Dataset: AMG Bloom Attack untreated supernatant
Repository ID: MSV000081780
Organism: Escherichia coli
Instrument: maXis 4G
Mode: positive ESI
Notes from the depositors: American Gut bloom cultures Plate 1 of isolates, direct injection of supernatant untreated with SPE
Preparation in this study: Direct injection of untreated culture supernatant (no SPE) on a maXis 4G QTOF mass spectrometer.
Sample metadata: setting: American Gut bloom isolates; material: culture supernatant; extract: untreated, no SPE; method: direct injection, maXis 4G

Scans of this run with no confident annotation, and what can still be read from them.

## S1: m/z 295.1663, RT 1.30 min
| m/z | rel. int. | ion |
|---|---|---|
| 84.0424 | 32 |  |
| 84.0843 | 88 |  |
| 86.0958 | 999 | C5H12N+ |
| 87.0984 | 66 |  |
| 91.0657 | 36 |  |
| 96.0812 | 32 |  |
| 101.0674 | 41 |  |
| 104.0545 | 35 |  |
| 115.0845 | 41 |  |
| 116.0754 | 31 |  |
| 119.0509 | 55 |  |
| 120.0804 | 160 | C8H10N+ |
| 123.0420 | 44 |  |
| 136.0749 | 86 | C8H10NO+ |
| 166.0646 | 37 |  |
| 166.0866 | 148 | C9H12NO2+ |
| 175.0421 | 54 |  |
| 182.0796 | 205 |  |
| 183.1517 | 43 |  |
| 186.0888 | 32 |  |
| 192.1214 | 35 |  |
| 196.0625 | 39 |  |
| 204.0751 | 46 |  |
| 212.0288 | 49 |  |
| 235.0935 | 35 |  |
| 244.1600 | 37 |  |
| 276.1341 | 36 |  |
| 295.1672 | 73 | C15H23N2O4+ (precursor) |
Assignment: Likely formula C15H22N2O4 ([M+H]+, ion C15H23N2O4+). A better scan would help confirm this. (p = 0.90).
Chance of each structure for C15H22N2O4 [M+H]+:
- H-Leu-Tyr-OH, CC(C)CC(N)C(=O)NC(Cc1ccc(O)cc1)C(=O)O, p=0.18
- Ile-Tyr, CCC(C)C(N)C(=O)NC(Cc1ccc(O)cc1)C(=O)O, p=0.06
- none of these, p=0.76

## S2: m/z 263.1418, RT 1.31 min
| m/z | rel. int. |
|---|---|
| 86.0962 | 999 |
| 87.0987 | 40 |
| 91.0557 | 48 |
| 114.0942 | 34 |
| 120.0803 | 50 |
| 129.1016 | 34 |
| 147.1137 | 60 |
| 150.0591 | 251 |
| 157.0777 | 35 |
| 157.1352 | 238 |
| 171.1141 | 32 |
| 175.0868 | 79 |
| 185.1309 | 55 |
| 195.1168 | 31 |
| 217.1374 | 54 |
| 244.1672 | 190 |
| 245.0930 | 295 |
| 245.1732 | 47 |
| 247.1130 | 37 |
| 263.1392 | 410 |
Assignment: Low-mass fragments fit 86.0962 C5H12N+. Often a marker: 86.0962 (leucine or isoleucine immonium); isomers are possible. Tentative formulas, best first: C11H23N2O3S+, score 0.35. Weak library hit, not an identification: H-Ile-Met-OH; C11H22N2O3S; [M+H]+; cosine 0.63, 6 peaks.

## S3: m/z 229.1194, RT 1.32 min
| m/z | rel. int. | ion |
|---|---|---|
| 85.0368 | 138 |  |
| 86.0962 | 218 | C5H12N+ |
| 88.0362 | 58 |  |
| 96.0809 | 66 | C6H10N+ |
| 98.0666 | 66 |  |
| 113.1083 | 203 | C6H13N2+ |
| 116.0718 | 280 | C5H10NO2+ |
| 116.1111 | 65 |  |
| 119.0891 | 56 |  |
| 120.0597 | 48 |  |
| 125.0739 | 48 |  |
| 126.0770 | 87 |  |
| 128.0998 | 48 |  |
| 129.1051 | 150 |  |
| 141.1028 | 496 | C7H13N2O+ |
| 142.1060 | 58 |  |
| 148.0849 | 77 |  |
| 149.1048 | 60 |  |
| 150.0872 | 46 |  |
| 169.0910 | 85 |  |
| 178.0935 | 46 |  |
| 184.1033 | 46 |  |
| 186.0897 | 72 |  |
| 195.0836 | 51 |  |
| 202.1237 | 53 |  |
| 210.0636 | 58 |  |
| 211.1082 | 999 | C10H15N2O3+ |
| 212.1137 | 124 |  |
Assignment: Likely formula C10H16N2O4 ([M+H]+, ion C10H17N2O4+). (p = 0.79)

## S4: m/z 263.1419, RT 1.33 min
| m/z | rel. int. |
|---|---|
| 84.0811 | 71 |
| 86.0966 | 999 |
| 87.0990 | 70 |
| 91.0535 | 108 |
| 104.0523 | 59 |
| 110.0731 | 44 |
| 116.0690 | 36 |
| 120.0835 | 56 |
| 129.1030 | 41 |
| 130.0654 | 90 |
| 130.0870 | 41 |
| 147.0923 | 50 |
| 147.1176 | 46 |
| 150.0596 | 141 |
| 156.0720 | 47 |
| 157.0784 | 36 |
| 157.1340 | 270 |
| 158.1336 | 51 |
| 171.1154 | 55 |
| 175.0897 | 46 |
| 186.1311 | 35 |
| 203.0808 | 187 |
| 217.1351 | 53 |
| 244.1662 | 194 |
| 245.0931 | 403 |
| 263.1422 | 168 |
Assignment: Low-mass fragments fit 157.1340 C8H17N2O+, 86.0966 C5H12N+, 84.0811 C5H10N+. Often a marker: 86.0966 (leucine or isoleucine immonium); isomers are possible. No confident formula. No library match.

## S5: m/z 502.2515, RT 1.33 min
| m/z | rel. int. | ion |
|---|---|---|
| 84.0440 | 227 | C4H6NO+ |
| 86.0964 | 167 | C5H12N+ |
| 129.0705 | 97 | C10H9+ |
| 129.1033 | 128 | C6H13N2O+ |
| 130.0509 | 105 | C5H8NO3+ |
| 133.0609 | 460 | C4H9N2O3+ |
| 147.0779 | 120 |  |
| 171.0783 | 90 |  |
| 182.0477 | 109 | C11H6N2O+• |
| 198.0894 | 98 |  |
| 199.1095 | 107 | C12H13N3+• |
| 216.0956 | 175 |  |
| 227.1048 | 314 | C13H13N3O+• |
| 229.1207 | 199 | C13H15N3O+• |
| 243.1354 | 464 | C11H19N2O4+ |
| 244.0942 | 925 | C9H14N3O5+ |
| 244.1302 | 98 | C10H18N3O4+ |
| 245.0961 | 95 |  |
| 261.1464 | 333 | C11H21N2O5+ |
| 344.1830 | 999 | C15H26N3O6+ |
| 345.1832 | 132 | C19H25N2O4+ |
| 355.1158 | 86 | C15H19N2O8+ |
| 356.1111 | 137 |  |
| 373.1337 | 352 | C14H21N4O8+ |
| 374.1329 | 106 |  |
| 487.2023 | 182 |  |
| 500.2880 | 210 |  |
| 502.2563 | 109 | C21H36N5O9+ (precursor) |
Assignment: Likely formula C21H35N5O9 ([M+H]+, ion C21H36N5O9+). Class: Polypeptides. A better scan would help confirm this. (p = 0.91).
Chance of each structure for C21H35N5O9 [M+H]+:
- CC(N)C(=O)NC(CO)C(=O)N1CCCC1C(=O)NC(CCC(=O)O)C(=O)NC(C(=O)O)C(C)C (in silico), p=0.17
- none of these, p=0.83

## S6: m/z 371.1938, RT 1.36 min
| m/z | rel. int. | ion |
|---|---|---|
| 84.0442 | 567 | C4H6NO+ |
| 84.0803 | 104 | C5H10N+ |
| 85.0215 | 42 |  |
| 86.0965 | 498 | C5H12N+ |
| 96.0656 | 40 |  |
| 101.0719 | 186 | C4H9N2O+ |
| 102.0568 | 188 |  |
| 103.0530 | 38 |  |
| 110.0693 | 70 |  |
| 120.0809 | 124 | C8H10N+ |
| 129.0674 | 37 |  |
| 129.0999 | 114 |  |
| 130.0502 | 903 | C5H8NO3+ |
| 147.0775 | 999 | C5H11N2O3+ |
| 160.0932 | 34 |  |
| 187.1063 | 113 |  |
| 197.1299 | 443 | C10H17N2O2+ |
| 198.0977 | 31 |  |
| 198.1323 | 87 |  |
| 199.1829 | 85 |  |
| 203.1040 | 31 |  |
| 225.1230 | 48 | C11H17N2O3+ |
| 260.1636 | 96 |  |
| 306.1649 | 41 | C12H24N3O6+ |
| 339.9459 | 32 |  |
| 345.1566 | 35 |  |
| 368.8870 | 32 |  |
| 371.1972 | 60 | C16H27N4O6+ (precursor) |
Assignment: Likely formula C16H26N4O6 ([M+H]+, ion C16H27N4O6+). Class: Carboxylic acids and derivatives. (p = 0.78).
Chance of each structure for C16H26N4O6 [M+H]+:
- CC(C)CC(NC(=O)C1CCC(=O)N1)C(=O)NC(CCC(N)=O)C(=O)O (in silico), p=0.07
- CCC(C)C(NC(=O)C1CCC(=O)N1)C(=O)NC(CCC(N)=O)C(=O)O (in silico), p=0.05
- none of these, p=0.88

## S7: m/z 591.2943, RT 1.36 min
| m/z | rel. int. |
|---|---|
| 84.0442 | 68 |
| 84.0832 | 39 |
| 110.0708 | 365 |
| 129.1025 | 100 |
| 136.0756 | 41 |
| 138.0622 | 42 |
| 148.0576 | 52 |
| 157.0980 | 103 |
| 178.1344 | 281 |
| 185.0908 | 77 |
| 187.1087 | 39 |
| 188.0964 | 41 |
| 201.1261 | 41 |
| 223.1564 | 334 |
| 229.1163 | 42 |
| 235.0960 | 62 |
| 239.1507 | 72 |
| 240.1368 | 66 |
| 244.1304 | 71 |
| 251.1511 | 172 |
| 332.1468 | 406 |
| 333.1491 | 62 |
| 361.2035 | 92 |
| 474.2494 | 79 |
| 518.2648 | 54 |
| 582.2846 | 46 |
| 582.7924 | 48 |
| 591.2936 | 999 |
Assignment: Low-mass fragments fit 110.0708 C5H8N3+, 84.0442 C4H6NO+. Often a marker: 110.0708 (histidine immonium), 84.0442 (glutamate or glutamine fragment); isomers are possible. No confident formula. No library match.

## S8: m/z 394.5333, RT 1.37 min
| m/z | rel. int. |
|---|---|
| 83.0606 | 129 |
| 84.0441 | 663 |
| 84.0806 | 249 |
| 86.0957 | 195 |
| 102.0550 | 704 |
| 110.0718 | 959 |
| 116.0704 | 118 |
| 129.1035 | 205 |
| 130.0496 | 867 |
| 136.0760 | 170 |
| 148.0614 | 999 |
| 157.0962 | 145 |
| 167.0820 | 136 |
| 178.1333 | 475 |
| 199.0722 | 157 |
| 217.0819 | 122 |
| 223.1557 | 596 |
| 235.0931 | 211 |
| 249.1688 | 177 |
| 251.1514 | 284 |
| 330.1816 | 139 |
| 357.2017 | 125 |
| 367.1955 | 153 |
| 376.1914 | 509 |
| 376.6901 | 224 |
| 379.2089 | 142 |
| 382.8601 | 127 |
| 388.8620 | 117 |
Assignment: Low-mass fragments fit 130.0496 C5H8NO3+, 129.1035 C6H13N2O+, 116.0704 C5H10NO2+, 102.0550 C4H8NO2+, 86.0957 C5H12N+, 84.0806 C5H10N+, 84.0441 C4H6NO+, 83.0606 C4H7N2+. Often a marker: 86.0957 (leucine or isoleucine immonium), 84.0806 (lysine or pipecolate immonium), 84.0441 (glutamate or glutamine fragment); isomers are possible. No confident formula. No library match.

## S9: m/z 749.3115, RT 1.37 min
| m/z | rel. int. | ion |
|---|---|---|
| 84.0450 | 139 | C4H6NO+ |
| 101.0712 | 75 | C4H9N2O+ |
| 102.0552 | 94 | C4H8NO2+ |
| 120.0813 | 999 | C8H10N+ |
| 121.0843 | 67 |  |
| 147.0770 | 150 | C5H11N2O3+ |
| 153.0673 | 55 |  |
| 165.1035 | 374 | C9H13N2O+ |
| 171.0803 | 53 | C12H11O+ |
| 180.0758 | 56 |  |
| 181.0613 | 53 | C8H9N2O3+ |
| 186.0942 | 149 |  |
| 198.0860 | 128 |  |
| 214.0864 | 64 | C13H12NO2+ |
| 241.0826 | 71 |  |
| 242.0833 | 88 |  |
| 258.1101 | 100 |  |
| 259.0979 | 81 |  |
| 276.1325 | 302 |  |
| 277.1378 | 53 |  |
| 311.0900 | 97 |  |
| 328.1179 | 75 |  |
| 345.1589 | 120 |  |
| 457.1641 | 59 |  |
| 474.1974 | 135 |  |
| 475.1945 | 69 |  |
| 603.2369 | 178 | C22H35N8O12+ |
| 749.3129 | 766 | C32H45N8O13+ (precursor) |
Assignment: Likely formula C32H44N8O13 ([M+H]+, ion C32H45N8O13+). (p = 0.79).
Chance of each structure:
- C=C(NC(=O)C(CCC(N)=O)NC(=O)C(N)Cc1ccccc1)C(=O)NC(CCC(=O)O)C(=O)NC(CCC(=O)O)C(=O)NC(CCC(N)=O)C(=O)O as [M+H]+ (in silico), p=0.17
- NC(=O)CCC(NC(=O)C(CCC(=O)O)NC(=O)C(CCC(=O)O)NC(=O)C(CO)NC(=O)C(CCC(N)=O)NC(=O)C(N)Cc1ccccc1)C(=O)O as [M+H-H2O]+, p=0.07
- none of these, p=0.76

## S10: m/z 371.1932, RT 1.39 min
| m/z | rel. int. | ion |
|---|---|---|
| 84.0438 | 719 | C4H6NO+ |
| 84.0792 | 276 |  |
| 86.0964 | 905 | C5H12N+ |
| 95.0612 | 98 | C5H7N2+ |
| 101.0725 | 98 |  |
| 102.0544 | 166 | C4H8NO2+ |
| 110.0725 | 230 |  |
| 120.0847 | 114 |  |
| 128.0703 | 107 | C6H10NO2+ |
| 129.1026 | 230 | C6H13N2O+ |
| 130.0507 | 730 | C5H8NO3+ |
| 136.0759 | 105 | C8H10NO+ |
| 147.0764 | 999 | C5H11N2O3+ |
| 148.0762 | 112 | C9H10NO+ |
| 151.1007 | 96 |  |
| 166.0637 | 155 | C9H10O3+• |
| 181.1044 | 94 |  |
| 182.1350 | 119 |  |
| 197.1313 | 349 |  |
| 199.1848 | 189 |  |
| 223.0731 | 94 | C10H11N2O4+ |
| 225.1212 | 91 |  |
| 242.1160 | 119 |  |
| 260.1612 | 135 | C11H22N3O4+ |
| 345.1586 | 96 |  |
| 346.6689 | 128 |  |
| 358.6635 | 105 |  |
| 371.1968 | 185 | C16H27N4O6+ (precursor) |
Assignment: Tentative composition C16H27N4O6+. (p = 0.57)

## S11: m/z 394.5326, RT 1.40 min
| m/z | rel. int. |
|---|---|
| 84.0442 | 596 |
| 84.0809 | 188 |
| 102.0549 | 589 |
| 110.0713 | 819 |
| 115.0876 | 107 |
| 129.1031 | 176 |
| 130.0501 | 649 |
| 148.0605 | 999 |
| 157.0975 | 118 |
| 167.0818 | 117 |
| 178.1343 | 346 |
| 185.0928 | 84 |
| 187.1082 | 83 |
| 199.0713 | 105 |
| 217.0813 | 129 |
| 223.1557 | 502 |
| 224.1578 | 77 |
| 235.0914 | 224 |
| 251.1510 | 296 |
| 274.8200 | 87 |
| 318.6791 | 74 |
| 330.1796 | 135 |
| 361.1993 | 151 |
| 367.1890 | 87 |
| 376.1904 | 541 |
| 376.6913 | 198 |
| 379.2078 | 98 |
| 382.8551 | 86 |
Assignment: Low-mass fragments fit 130.0501 C5H8NO3+, 129.1031 C6H13N2O+, 115.0876 C5H11N2O+, 102.0549 C4H8NO2+, 84.0809 C5H10N+, 84.0442 C4H6NO+. Often a marker: 84.0809 (lysine or pipecolate immonium), 84.0442 (glutamate or glutamine fragment); isomers are possible. No confident formula. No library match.

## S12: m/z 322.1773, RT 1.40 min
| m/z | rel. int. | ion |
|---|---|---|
| 86.0966 | 39 |  |
| 120.0808 | 999 | C8H10N+ |
| 121.0846 | 61 |  |
| 219.1499 | 450 | C13H19N2O+ |
| 220.1514 | 92 |  |
| 223.1077 | 406 | C11H15N2O3+ |
| 224.1122 | 69 |  |
| 247.1435 | 123 | C14H19N2O2+ |
Assignment: Likely Val-Phe-Gly, CC(C)C(N)C(=O)NC(Cc1ccccc1)C(=O)NCC(=O)O or a close isomer (C16H23N3O4, [M+H]+). Class: Polypeptides. (p = 0.78).
Chance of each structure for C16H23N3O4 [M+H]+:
- Val-Phe-Gly, CC(C)C(N)C(=O)NC(Cc1ccccc1)C(=O)NCC(=O)O, p=0.78
- none of these, p=0.22

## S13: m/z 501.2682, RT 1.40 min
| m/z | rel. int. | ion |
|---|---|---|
| 84.0449 | 121 | C4H6NO+ |
| 84.0823 | 133 |  |
| 86.0968 | 455 | C5H12N+ |
| 110.0711 | 241 | C5H8N3+ |
| 120.0804 | 211 | C8H10N+ |
| 133.0607 | 295 | C4H9N2O3+ |
| 147.0790 | 215 | C8H9N3+• |
| 157.1343 | 158 | C8H17N2O+ |
| 185.1295 | 149 | C9H17N2O2+ |
| 197.1259 | 138 | C5H17N4O4+ |
| 203.1030 | 514 |  |
| 213.0780 | 118 | C11H9N4O+ |
| 233.1250 | 151 | C8H17N4O4+ |
| 240.0995 | 127 |  |
| 241.0780 | 127 | C5H13N4O7+ |
| 243.1380 | 196 | C16H19O2+ |
| 244.0955 | 507 |  |
| 244.1278 | 999 | C8H16N6O3+• |
| 245.1329 | 190 |  |
| 261.1404 | 149 | C18H17N2+ |
| 299.1787 | 270 |  |
| 300.1556 | 323 | C13H22N3O5+ |
| 301.1609 | 152 |  |
| 314.1298 | 121 | C8H20N5O8+ |
| 317.1453 | 336 | C12H21N4O6+ |
| 344.1825 | 414 | C15H26N3O6+ |
| 373.1330 | 304 |  |
| 501.2734 | 317 | C21H37N6O8+ (precursor) |
Assignment: Likely formula C21H36N6O8 ([M+H]+, ion C21H37N6O8+). A better scan would help confirm this. (p = 0.85)

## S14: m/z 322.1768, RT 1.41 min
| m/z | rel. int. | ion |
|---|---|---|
| 120.0809 | 999 | C8H10N+ |
| 121.0834 | 85 |  |
| 219.1503 | 472 | C13H19N2O+ |
| 220.1523 | 59 |  |
| 223.1091 | 396 | C11H15N2O3+ |
| 224.1104 | 51 |  |
| 247.1447 | 135 | C14H19N2O2+ |
Assignment: Likely Val-Phe-Gly, CC(C)C(N)C(=O)NC(Cc1ccccc1)C(=O)NCC(=O)O or a close isomer (C16H23N3O4, [M+H]+). Class: Polypeptides. (p = 0.79).
Chance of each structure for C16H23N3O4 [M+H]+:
- Val-Phe-Gly, CC(C)C(N)C(=O)NC(Cc1ccccc1)C(=O)NCC(=O)O, p=0.79
- none of these, p=0.21

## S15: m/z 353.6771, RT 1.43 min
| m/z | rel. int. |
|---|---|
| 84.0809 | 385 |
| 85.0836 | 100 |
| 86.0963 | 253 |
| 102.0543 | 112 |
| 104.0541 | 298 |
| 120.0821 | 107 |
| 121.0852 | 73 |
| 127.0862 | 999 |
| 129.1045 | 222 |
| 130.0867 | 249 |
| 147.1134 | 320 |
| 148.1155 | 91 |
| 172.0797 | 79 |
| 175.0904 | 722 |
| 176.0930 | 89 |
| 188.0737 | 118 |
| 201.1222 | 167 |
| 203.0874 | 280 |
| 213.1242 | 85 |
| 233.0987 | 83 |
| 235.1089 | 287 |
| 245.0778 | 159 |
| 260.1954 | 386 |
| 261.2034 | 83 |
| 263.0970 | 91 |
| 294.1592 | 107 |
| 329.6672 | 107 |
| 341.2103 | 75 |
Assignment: Low-mass fragments fit 121.0852 C5H13O3+, 102.0543 C4H8NO2+, 86.0963 C5H12N+, 84.0809 C5H10N+. Often a marker: 86.0963 (leucine or isoleucine immonium), 84.0809 (lysine or pipecolate immonium); isomers are possible. No confident formula. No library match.

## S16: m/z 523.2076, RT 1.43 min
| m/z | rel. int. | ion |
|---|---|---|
| 84.0429 | 187 |  |
| 86.0948 | 358 |  |
| 120.0783 | 127 |  |
| 129.0941 | 155 |  |
| 157.0627 | 122 | C9H7N3+• |
| 167.0816 | 209 | C8H11N2O2+ |
| 185.0605 | 101 |  |
| 185.0951 | 203 | C11H11N3+• |
| 195.0771 | 192 | C9H11N2O3+ |
| 201.1217 | 160 |  |
| 217.0822 | 120 | C8H13N2O5+ |
| 247.1283 | 116 |  |
| 249.0904 | 574 |  |
| 277.0837 | 893 | C13H13N2O5+ |
| 278.0898 | 263 |  |
| 341.2152 | 301 |  |
| 358.1669 | 106 |  |
| 368.1582 | 154 | C17H24N2O7+• |
| 387.1594 | 103 | C17H27N2O6S+ |
| 392.1133 | 604 | C14H22N3O8S+ |
| 393.1235 | 159 |  |
| 394.1072 | 113 | C17H20N3O6S+ |
| 396.1184 | 109 | C14H24N2O9S+• |
| 452.0284 | 103 |  |
| 459.2071 | 231 | C19H31N4O9+ |
| 505.2008 | 171 |  |
| 506.2050 | 135 | C20H34N4O9S+• |
| 523.2060 | 999 | C20H35N4O10S+ (precursor) |
Assignment: Likely formula C20H34N4O10S ([M+H]+, ion C20H35N4O10S+). Class: Polypeptides. (p = 0.88)

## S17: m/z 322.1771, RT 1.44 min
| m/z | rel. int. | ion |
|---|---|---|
| 120.0807 | 999 | C8H10N+ |
| 121.0834 | 58 |  |
| 219.1501 | 748 | C13H19N2O+ |
| 220.1534 | 107 |  |
| 223.1083 | 734 | C11H15N2O3+ |
| 224.1111 | 88 |  |
| 247.1448 | 245 | C14H19N2O2+ |
| 248.1471 | 40 |  |
| 322.1771 | 32 | C16H24N3O4+ (precursor) |
Assignment: Likely Val-Phe-Gly, CC(C)C(N)C(=O)NC(Cc1ccccc1)C(=O)NCC(=O)O or a close isomer (C16H23N3O4, [M+H]+). Class: Polypeptides. (p = 0.79).
Chance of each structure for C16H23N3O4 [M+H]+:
- Val-Phe-Gly, CC(C)C(N)C(=O)NC(Cc1ccccc1)C(=O)NCC(=O)O, p=0.79
- none of these, p=0.21

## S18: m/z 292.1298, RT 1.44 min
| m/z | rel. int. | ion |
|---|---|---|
| 86.0958 | 79 | C5H12N+ |
| 91.0546 | 85 | C7H7+ |
| 103.0535 | 63 | C8H7+ |
| 115.0537 | 121 | C9H7+ |
| 118.0646 | 167 | C8H8N+ |
| 119.0465 | 64 |  |
| 120.0821 | 68 |  |
| 130.0664 | 237 |  |
| 132.0777 | 150 | C4H10N3O2+ |
| 136.0755 | 439 | C8H10NO+ |
| 142.0664 | 97 |  |
| 143.0724 | 98 |  |
| 144.0796 | 185 |  |
| 146.0607 | 330 | C9H8NO+ |
| 147.0613 | 71 |  |
| 156.0795 | 57 |  |
| 158.0604 | 291 | C10H8NO+ |
| 159.0882 | 59 |  |
| 170.0601 | 75 | C11H8NO+ |
| 183.0919 | 72 | C12H11N2+ |
| 187.0930 | 57 |  |
| 188.0716 | 999 | C11H10NO2+ |
| 189.0777 | 100 |  |
| 201.1049 | 121 |  |
| 205.0973 | 603 | C11H13N2O2+ |
| 246.1233 | 169 | C13H16N3O2+ |
| 247.1055 | 280 |  |
| 292.1292 | 294 | C14H18N3O4+ (precursor) |
Assignment: Likely NC(CO)C(=O)NC(Cc1c[nH]c2ccccc12)C(=O)O or a close isomer (C14H17N3O4, [M+H]+). Class: Carboxylic acids and derivatives. (p = 0.72).
Chance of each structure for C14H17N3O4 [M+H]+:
- NC(CO)C(=O)NC(Cc1c[nH]c2ccccc12)C(=O)O, p=0.72
- NC(COC(=O)C(N)Cc1c[nH]c2ccccc12)C(=O)O, p=0.04
- none of these, p=0.24

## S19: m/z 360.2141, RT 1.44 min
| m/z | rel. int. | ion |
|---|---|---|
| 84.0440 | 113 | C4H6NO+ |
| 84.0806 | 182 | C5H10N+ |
| 86.0968 | 999 | C5H12N+ |
| 110.0716 | 283 | C5H8N3+ |
| 116.0710 | 475 | C5H10NO2+ |
| 117.0738 | 50 |  |
| 118.0842 | 37 |  |
| 129.1040 | 178 |  |
| 152.0845 | 52 |  |
| 167.0802 | 63 |  |
| 176.1201 | 96 |  |
| 181.0586 | 42 |  |
| 183.1170 | 42 | C14H15+ |
| 199.1806 | 535 | C11H23N2O+ |
| 200.1823 | 67 |  |
| 209.0928 | 37 |  |
| 226.1156 | 66 |  |
| 227.0988 | 37 |  |
| 227.1740 | 281 |  |
| 228.1827 | 74 |  |
| 235.1212 | 54 |  |
| 244.1287 | 72 | C10H18N3O4+ |
| 247.1281 | 377 | C10H19N2O5+ |
| 251.1512 | 52 |  |
| 253.1306 | 52 |  |
| 289.1616 | 63 |  |
| 291.1064 | 42 |  |
| 303.1537 | 61 | C13H23N2O6+ |
Assignment: Tentative composition C16H30N3O6+. (p = 0.58).
Chance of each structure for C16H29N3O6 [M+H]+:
- Ile-Ile-Asp, CCC(C)C(N)C(=O)NC(C(=O)NC(CC(=O)O)C(=O)O)C(C)CC, p=0.19
- Leu-Leu-Asp, CC(C)CC(N)C(=O)NC(CC(C)C)C(=O)NC(CC(=O)O)C(=O)O, p=0.13
- Leu-Ile-Asp, CCC(C)C(NC(=O)C(N)CC(C)C)C(=O)NC(CC(=O)O)C(=O)O, p=0.06
- Ile-Leu-Asp, CCC(C)C(N)C(=O)NC(CC(C)C)C(=O)NC(CC(=O)O)C(=O)O, p=0.05
- Leu-Asp-Leu, CC(C)CC(N)C(=O)NC(CC(=O)O)C(=O)NC(CC(C)C)C(=O)O, p=0.04
- none of these, p=0.53
